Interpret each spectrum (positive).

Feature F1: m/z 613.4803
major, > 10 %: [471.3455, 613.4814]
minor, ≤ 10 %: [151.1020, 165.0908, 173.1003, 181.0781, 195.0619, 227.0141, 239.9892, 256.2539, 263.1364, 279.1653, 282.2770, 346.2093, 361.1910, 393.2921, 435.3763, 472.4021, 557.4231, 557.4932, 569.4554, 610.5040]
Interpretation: Ion formula probably C37H66NaO5+. Another ion of the same compound would help confirm this. Elutes at 9.6 min.

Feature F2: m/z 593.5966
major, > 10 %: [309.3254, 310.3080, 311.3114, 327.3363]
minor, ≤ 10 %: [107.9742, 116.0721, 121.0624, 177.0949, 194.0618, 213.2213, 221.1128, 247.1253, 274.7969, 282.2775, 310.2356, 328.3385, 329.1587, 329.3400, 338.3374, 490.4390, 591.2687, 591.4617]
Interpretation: Ion formula C38H77N2O2+; adduct and structure open. A better scan would help confirm this. Elutes at 9.6 min.

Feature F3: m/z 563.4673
major, > 10 %: [149.0972 [C10H13O+], 165.0928 [C10H13O2+], 187.1467, 189.0926 [C12H13O2+], 189.1263 [C13H17O+], 191.1059 [C12H15O2+], 201.1634 [C15H21+], 209.1129, 215.1435 [C15H19O+], 219.1045, 229.1582 [C16H21O+], 231.1758 [C16H23O+], 237.1088, 245.1524 [C16H21O2+], 247.1681 [C16H23O2+], 257.1542 [C17H21O2+], 275.1644 [C17H23O3+], 276.1658, 282.2788, 310.3097, 517.4633 [C34H61O3+ (CH2O2 lost)], 518.4532]
Interpretation: Likely formula C35H62O5 ([M+H]+, ion C35H63O5+). A better scan would help confirm this. Estimated probability 0.81. Elutes at 9.7 min.

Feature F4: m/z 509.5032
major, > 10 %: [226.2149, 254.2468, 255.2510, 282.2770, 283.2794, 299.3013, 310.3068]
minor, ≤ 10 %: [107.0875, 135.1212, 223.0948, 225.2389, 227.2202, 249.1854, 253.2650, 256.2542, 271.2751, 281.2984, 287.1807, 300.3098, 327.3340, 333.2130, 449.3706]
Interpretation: Ion formula C32H65N2O2+; adduct and structure open. A better scan would help confirm this. Elutes at 9.7 min.

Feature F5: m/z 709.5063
major, > 10 %: [109.1060, 111.1189, 225.2219 [C15H29O+], 239.2379 [C16H31O+], 299.2510, 313.2703, 523.4729 [C33H63O4+], 524.4739, 537.4879 [C34H65O4+], 538.4874, 539.4897, 565.5173]
minor, ≤ 10 %: [123.1222, 137.1299, 207.2102 [C15H27+], 209.0817 [C11H13O4+], 240.2376, 243.2327 [C15H31O2+], 314.2802, 551.3189, 553.5055, 567.5599]
Interpretation: Likely formula C37H73O10P ([M+H]+, ion C37H74O10P+). Likely class: Glycerophospholipids. A better scan would help confirm this. Estimated probability 0.91. Elutes at 9.0 min.

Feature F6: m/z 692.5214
major, > 10 %: [95.0919, 123.1179 [C9H15+], 195.0036, 211.2025, 239.2337, 523.4713 [C33H63O4+], 524.4824 [C36H62NO+], 537.4860, 538.4945, 539.4858, 551.5031 [C35H67O4+], 552.5153]
minor, ≤ 10 %: [109.1036, 111.1190, 126.1380, 137.1357, 240.2412, 290.1387, 313.2698, 537.3974 [C28H58O7P+], 553.5057, 689.4380]
Interpretation: A weak lead: PE 32:0, C37H74NO8P, [M+H]+. Estimated probability 0.52. Elutes at 9.1 min.

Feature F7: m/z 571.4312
major, > 10 %: [499.3394 [C29H48NaO5+ (C5H12 lost)], 515.3689 [C30H52NaO5+ (C4H8 lost)], 516.3725, 571.4364 [C34H60NaO5+ (precursor)]]
minor, ≤ 10 %: [121.0749, 123.0275, 183.1000 [C8H16NaO3+], 207.1048, 207.1339, 221.1627, 284.2789, 335.1889, 383.1919, 434.1235, 459.3011, 477.3940, 487.3766, 488.3713, 514.3598, 517.3594, 517.3998, 569.4493]
Interpretation: Ion formula probably C34H60NaO5+. A better scan would help confirm this. Estimated probability 0.70. Elutes at 9.6 min.

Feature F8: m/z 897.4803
major, > 10 %: [107.0551, 163.1116 [C11H15O+], 205.1240 [C13H17O2+], 415.1730, 563.2267 [C32H35O9+], 564.2335, 565.2358, 619.2910 [C36H43O9+], 620.2974, 621.2885, 675.3551 [C40H51O9+], 676.3426, 711.2643, 731.4104 [C51H55O4+]]
minor, ≤ 10 %: [149.0619, 194.9996, 219.1742 [C15H23O+], 416.1779, 457.1865 [C25H29O8+], 471.2295 [C34H31O2+], 472.2400, 731.3722]
Interpretation: Ion formula probably C53H69O12+. Estimated probability 0.57. Elutes at 9.7 min.
Structure candidates for C53H68O12 [M+H]+, most likely first: CC(C)(C)c1cc(CCC(=O)OCC(COC(=O)CCc2ccc(O)cc2)(COC(=O)CCc2ccc(O)cc2)COC(=O)CCc2cc(C(C)(C)C)c(O)c(C(C)(C)C)c2)ccc1O (in silico), p=0.14 | other, p=0.86

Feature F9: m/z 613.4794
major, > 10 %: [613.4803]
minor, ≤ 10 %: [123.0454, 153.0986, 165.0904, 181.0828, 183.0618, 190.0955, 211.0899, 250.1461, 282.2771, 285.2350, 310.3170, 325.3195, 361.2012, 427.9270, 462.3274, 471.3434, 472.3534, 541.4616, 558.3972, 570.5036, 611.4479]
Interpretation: Ion formula probably C37H66NaO5+. Another ion of the same compound would help confirm this. Elutes at 9.6 min.

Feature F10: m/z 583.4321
major, > 10 %: [187.0723 [C10H12NaO2+], 209.1192 [C12H17O3+], 284.2902, 483.3421 [C29H48NaO4+], 484.3501, 498.3697, 499.3758, 556.4431, 583.4321 [C35H60NaO5+ (precursor)]]
minor, ≤ 10 %: [101.0805, 167.1066 [C10H15O2+], 187.0397 [C11H7O3+], 197.0817 [C10H13O4+], 205.0843 [C10H14NaO3+], 228.1003, 237.1154, 280.2577, 282.2761, 379.1745, 485.3577 [C29H50NaO4+ (C6H10O lost)], 529.3932, 555.4387 [C34H60NaO4+ (CO lost)]]
Interpretation: Likely formula C35H60O5 ([M+Na]+, ion C35H60NaO5+). Another ion of the same compound would help confirm this. Estimated probability 0.73. Elutes at 10.1 min.

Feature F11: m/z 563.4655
major, > 10 %: [133.1024 [C10H13+], 149.0977 [C10H13O+], 165.0912 [C10H13O2+], 187.1111 [C13H15O+], 187.1493 [C14H19+], 189.1271 [C13H17O+], 191.1077 [C12H15O2+], 199.1511, 201.1639 [C15H21+], 203.1786 [C15H23+], 215.1421 [C15H19O+], 219.1023 [C13H15O3+], 229.1595 [C16H21O+], 230.1626, 231.1738 [C16H23O+], 247.1691 [C16H23O2+], 248.1708, 257.1517, 275.1634 [C17H23O3+], 276.1670, 517.4607 [C34H61O3+ (CH2O2 lost)], 518.4620]
Interpretation: Likely formula C35H62O5 ([M+H]+, ion C35H63O5+). Estimated probability 0.87. Elutes at 9.8 min.

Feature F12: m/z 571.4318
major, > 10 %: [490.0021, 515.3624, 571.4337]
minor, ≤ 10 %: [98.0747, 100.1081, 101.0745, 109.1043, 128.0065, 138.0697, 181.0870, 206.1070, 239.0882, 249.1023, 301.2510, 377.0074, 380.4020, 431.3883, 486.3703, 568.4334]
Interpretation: Ion formula probably C34H60NaO5+. A better scan would help confirm this. Elutes at 9.7 min.

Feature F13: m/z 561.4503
major, > 10 %: [151.0409, 189.1275 [C13H17O+], 207.1020 [C12H15O3+], 209.1172 [C12H17O3+], 225.1127 [C12H17O4+], 231.1375 [C15H19O2+], 235.0948, 237.1112 [C13H17O4+], 249.1460, 263.1636 [C16H23O3+], 291.1587 [C17H23O4+], 561.4528 [C35H61O5+ (precursor)]]
minor, ≤ 10 %: [179.1078 [C11H15O2+], 181.0520, 189.0905 [C12H13O2+], 191.1075 [C12H15O2+], 203.1429 [C14H19O+], 208.1056, 232.1413, 245.1541 [C16H21O2+], 247.1722 [C16H23O2+], 292.1606]
Interpretation: Likely formula C35H60O5 ([M+H]+, ion C35H61O5+). Estimated probability 0.81. Elutes at 10.0 min.

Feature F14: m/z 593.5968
major, > 10 %: [309.3252 [C20H41N2+], 310.3094 [C20H40NO+], 311.3146, 327.3362 [C20H43N2O+]]
minor, ≤ 10 %: [167.0382, 195.1003, 205.0942, 223.0979, 224.1042, 237.1824, 280.1909, 282.2732, 309.2826, 310.2507, 312.3115, 328.3384, 338.3456, 367.1810, 384.1744, 591.4815]
Interpretation: [M+H]+ of C38H76N2O2; probably CCCCCCCCCCCCCCCCCC(=O)NCCNC(=O)CCCCCCCCCCCCCCCCC or a near isomer. Likely class: Fatty Acyls. Estimated probability 0.75. Elutes at 9.6 min.
Structure candidates for C38H76N2O2 [M+H]+, most likely first: CCCCCCCCCCCCCCCCCC(=O)NCCNC(=O)CCCCCCCCCCCCCCCCC, p=0.75 | other, p=0.25

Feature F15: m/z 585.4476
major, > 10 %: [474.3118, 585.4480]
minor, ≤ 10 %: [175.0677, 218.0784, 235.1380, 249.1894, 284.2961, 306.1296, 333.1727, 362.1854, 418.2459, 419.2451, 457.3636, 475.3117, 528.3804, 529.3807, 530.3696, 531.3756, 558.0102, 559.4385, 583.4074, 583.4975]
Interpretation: Ion formula probably C35H62NaO5+. Another ion of the same compound would help confirm this. Elutes at 9.7 min.

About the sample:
Organism: Bacillus subtilis
Mass spectrometer: maXis
Strain: EA-CB0015
Genotype: morphotype T
Project: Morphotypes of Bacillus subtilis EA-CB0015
